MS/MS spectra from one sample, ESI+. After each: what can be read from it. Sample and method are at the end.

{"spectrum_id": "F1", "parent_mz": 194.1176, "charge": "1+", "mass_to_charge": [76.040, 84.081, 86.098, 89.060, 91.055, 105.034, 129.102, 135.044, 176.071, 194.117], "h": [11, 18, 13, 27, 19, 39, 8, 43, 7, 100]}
Likely formula C11H15NO2 ([M+H]+, ion C11H16NO2+). It comes off at 1.9 min.
Peak formulas, by exact mass: 76.040 C2H6NO2+ (loss of C9H10); 84.081 C5H10N+ (loss of C6H6O2); 91.055 C7H7+ (loss of C4H9NO2); 105.034 C7H5O+ (loss of C4H11NO); 135.044 C8H7O2+ (loss of C3H9N); 194.117 C11H16NO2+ precursor

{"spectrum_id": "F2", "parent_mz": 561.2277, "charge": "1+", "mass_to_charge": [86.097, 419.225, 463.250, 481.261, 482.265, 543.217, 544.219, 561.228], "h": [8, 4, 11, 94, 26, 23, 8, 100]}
Likely formula C20H43O14P ([M+Na]+, ion C20H43NaO14P+). Likely class: Organic phosphoric acids and derivatives. This ion alone may not settle the call. It comes off at 1.9 min.
Peak formulas, by exact mass: 419.225 C18H36NaO9+ (loss of C2H7O5P); 463.250 C20H40NaO10+ (loss of H3PO4); 481.261 C20H42NaO11+ (loss of HPO3); 543.217 C20H41NaO13P+ (loss of H2O); 561.228 C20H43NaO14P+ precursor

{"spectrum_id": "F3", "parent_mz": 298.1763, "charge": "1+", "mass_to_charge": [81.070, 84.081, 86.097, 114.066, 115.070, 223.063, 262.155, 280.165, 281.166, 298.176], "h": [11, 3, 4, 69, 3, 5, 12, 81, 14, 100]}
Formula candidates: C14H24N3O4+ (76% of fragment height). If right, neutral C14H23N3O4, [M+H]+. If C14H24N3O4+: peaks explained: 280.165 C14H22N3O3+, 262.155 C14H20N3O2+, 114.066 C4H8N3O+, 86.097 C5H12N+, 84.081 C5H10N+, 81.070 C6H9+. It comes off at 2.0 min.

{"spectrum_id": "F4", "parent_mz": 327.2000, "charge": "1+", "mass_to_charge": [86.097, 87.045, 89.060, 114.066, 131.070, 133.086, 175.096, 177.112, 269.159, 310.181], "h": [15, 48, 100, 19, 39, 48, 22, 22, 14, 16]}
Fragments with one fitting formula: 89.060 C4H9O2+, 87.045 C4H7O2+, 86.097 C5H12N+. It comes off at 2.1 min.

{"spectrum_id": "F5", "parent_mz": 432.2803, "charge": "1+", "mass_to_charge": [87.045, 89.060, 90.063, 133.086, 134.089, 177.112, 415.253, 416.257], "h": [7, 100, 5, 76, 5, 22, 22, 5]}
Likely Nonaethylene glycol, OCCOCCOCCOCCOCCOCCOCCOCCOCCO (C18H38O10, [M+NH4]+). Likely class: Organooxygen compounds. It comes off at 2.2 min.
Structure candidates for C18H38O10 [M+NH4]+, most likely first: Nonaethylene glycol, OCCOCCOCCOCCOCCOCCOCCOCCOCCO: 0.88; none of these: 0.12
Peak formulas, by exact mass: 87.045 C4H7O2+; 89.060 C4H9O2+ (*CCOCCO); 133.086 C6H13O3+ (*CCOCCOCCO); 177.112 C8H17O4+ (*CCOCCOCCOCCO); 415.253 C18H39O10+ (loss of NH3)

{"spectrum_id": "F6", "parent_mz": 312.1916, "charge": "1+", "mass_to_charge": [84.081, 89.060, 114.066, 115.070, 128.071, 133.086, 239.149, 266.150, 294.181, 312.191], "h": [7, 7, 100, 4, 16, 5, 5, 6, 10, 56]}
Best ion formula, uncertain: C15H26N3O4+. A better scan would help confirm this. It comes off at 2.2 min.
Peak formulas, by exact mass: 84.081 C5H10N+; 114.066 C4H8N3O+ (loss of C11H18O3); 128.071 C6H10NO2+ (loss of C9H16N2O2); 266.150 C13H20N3O3+ (loss of C2H6O); 294.181 C15H24N3O3+ (loss of H2O); 312.191 C15H26N3O4+ precursor

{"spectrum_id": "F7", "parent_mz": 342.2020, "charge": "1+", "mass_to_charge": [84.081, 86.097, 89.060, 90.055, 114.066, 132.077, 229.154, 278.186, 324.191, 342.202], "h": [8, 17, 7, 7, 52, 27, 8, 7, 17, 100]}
Best ion formula, uncertain: C16H28N3O5+. This spectrum alone may not be enough to confirm it. It comes off at 2.2 min.
Peak formulas, by exact mass: 84.081 C5H10N+; 86.097 C5H12N+; 89.060 C4H9O2+; 90.055 C3H8NO2+; 114.066 C4H8N3O+; 132.077 C4H10N3O2+; 229.154 C11H21N2O3+ (loss of C5H7NO2); 278.186 C15H24N3O2+ (loss of CH2O2 + H2O); 324.191 C16H26N3O4+ (loss of H2O); 342.202 C16H28N3O5+ precursor

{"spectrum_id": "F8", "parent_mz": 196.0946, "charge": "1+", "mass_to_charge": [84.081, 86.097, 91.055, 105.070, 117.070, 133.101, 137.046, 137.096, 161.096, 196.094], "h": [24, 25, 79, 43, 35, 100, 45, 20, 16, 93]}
Likely formula C8H15NO3 ([M+Na]+, ion C8H15NNaO3+). This ion alone may not settle the call. It comes off at 2.2 min.
Peak formulas, by exact mass: 84.081 C5H10N+ (loss of C3H5NaO3); 86.097 C5H12N+ (loss of C3H3NaO3); 91.055 C7H7+ (loss of CH8NNaO3); 105.070 C8H9+ (loss of H6NNaO3); 196.094 C8H15NNaO3+ precursor

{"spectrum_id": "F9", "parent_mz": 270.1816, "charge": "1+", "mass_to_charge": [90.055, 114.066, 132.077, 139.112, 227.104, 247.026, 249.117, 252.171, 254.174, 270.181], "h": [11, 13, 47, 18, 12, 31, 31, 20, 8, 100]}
Best ion formula, uncertain: C13H24N3O3+. A better scan would help confirm this. It comes off at 2.3 min.
Peak formulas, by exact mass: 90.055 C3H8NO2+ (loss of C10H16N2O); 114.066 C4H8N3O+ (loss of C9H16O2); 132.077 C4H10N3O2+ (loss of C9H14O); 139.112 C9H15O+ (loss of C4H9N3O2); 252.171 C13H22N3O2+ (loss of H2O); 270.181 C13H24N3O3+ precursor

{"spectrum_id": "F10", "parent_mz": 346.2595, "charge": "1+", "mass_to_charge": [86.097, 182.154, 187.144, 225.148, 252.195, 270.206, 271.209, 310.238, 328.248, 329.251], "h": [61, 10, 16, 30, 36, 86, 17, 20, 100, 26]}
Likely formula C18H35NO5 ([M+H]+, ion C18H36NO5+). A better scan would help confirm this. It comes off at 2.3 min.
Peak formulas, by exact mass: 86.097 C5H12N+; 182.154 C11H20NO+ (loss of C7H16O4); 252.195 C15H26NO2+ (loss of C3H10O3); 270.206 C15H28NO3+ (loss of C3H8O2); 310.238 C18H32NO3+ (loss of 2 H2O); 328.248 C18H34NO4+ (loss of H2O)

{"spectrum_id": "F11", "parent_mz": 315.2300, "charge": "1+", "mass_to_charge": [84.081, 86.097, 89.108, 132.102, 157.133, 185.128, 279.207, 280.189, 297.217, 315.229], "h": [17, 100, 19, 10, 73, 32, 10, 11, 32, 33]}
Fragments with one fitting formula: 89.108 C4H13N2+, 86.097 C5H12N+, 84.081 C5H10N+. It comes off at 2.3 min.

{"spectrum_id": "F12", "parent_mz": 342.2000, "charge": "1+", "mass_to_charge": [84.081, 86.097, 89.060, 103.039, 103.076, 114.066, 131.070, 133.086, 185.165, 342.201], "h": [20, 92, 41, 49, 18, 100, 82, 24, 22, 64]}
Formula candidates: C16H28N3O5+ (89% of fragment height). If right, neutral C16H27N3O5, [M+H]+. If C16H28N3O5+: fragments: 185.165 C10H21N2O+, 133.086 C6H13O3+, 131.070 C6H11O3+, 114.066 C4H8N3O+, 103.076 C5H11O2+, 103.039 C4H7O3+, 89.060 C4H9O2+, 86.097 C5H12N+, 84.081 C5H10N+. It comes off at 2.4 min.

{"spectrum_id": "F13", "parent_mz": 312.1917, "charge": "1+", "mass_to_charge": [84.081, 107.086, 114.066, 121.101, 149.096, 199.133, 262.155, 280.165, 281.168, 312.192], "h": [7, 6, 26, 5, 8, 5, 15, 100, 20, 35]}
Best ion formula, uncertain: C15H26N3O4+. It comes off at 2.4 min.
Peak formulas, by exact mass: 84.081 C5H10N+; 107.086 C8H11+; 114.066 C4H8N3O+ (loss of C11H18O3); 121.101 C9H13+ (loss of C6H13N3O4); 149.096 C10H13O+ (loss of C5H13N3O3); 199.133 C11H19O3+ (loss of C4H7N3O); 262.155 C14H20N3O2+ (loss of CH6O2); 280.165 C14H22N3O3+ (loss of CH4O); 312.192 C15H26N3O4+ precursor

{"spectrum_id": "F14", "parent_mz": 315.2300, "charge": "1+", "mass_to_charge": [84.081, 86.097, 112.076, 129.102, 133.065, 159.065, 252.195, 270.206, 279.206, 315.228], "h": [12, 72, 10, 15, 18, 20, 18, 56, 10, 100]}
Fragments with one fitting formula: 112.076 C6H10NO+, 86.097 C5H12N+, 84.081 C5H10N+. It comes off at 2.5 min.

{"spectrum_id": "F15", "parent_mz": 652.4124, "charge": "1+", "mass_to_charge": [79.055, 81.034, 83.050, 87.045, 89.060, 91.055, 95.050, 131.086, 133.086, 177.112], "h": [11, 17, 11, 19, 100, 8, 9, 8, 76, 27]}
Likely HO-PEG14-OH, OCCOCCOCCOCCOCCOCCOCCOCCOCCOCCOCCOCCOCCOCCO or a close isomer (C28H58O15, [M+NH4]+). Likely class: Organooxygen compounds. It comes off at 2.6 min.
Structure candidates for C28H58O15 [M+NH4]+, most likely first: HO-PEG14-OH, OCCOCCOCCOCCOCCOCCOCCOCCOCCOCCOCCOCCOCCOCCO: 0.42; none of these: 0.58
Peak formulas, by exact mass: 79.055 C6H7+; 81.034 C5H5O+; 83.050 C5H7O+; 87.045 C4H7O2+; 89.060 C4H9O2+; 91.055 C7H7+; 95.050 C6H7O+; 131.086 C10H11+; 133.086 C6H13O3+; 177.112 C8H17O4+

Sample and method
Sample origin: Homo sapiens
MS platform: Q Exactive
Preparation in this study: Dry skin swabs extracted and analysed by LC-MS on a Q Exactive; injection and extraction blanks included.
Material: skin swab, left hip (dry swab)
Time: 16 days since placement
Clinical group: post rupture
Study: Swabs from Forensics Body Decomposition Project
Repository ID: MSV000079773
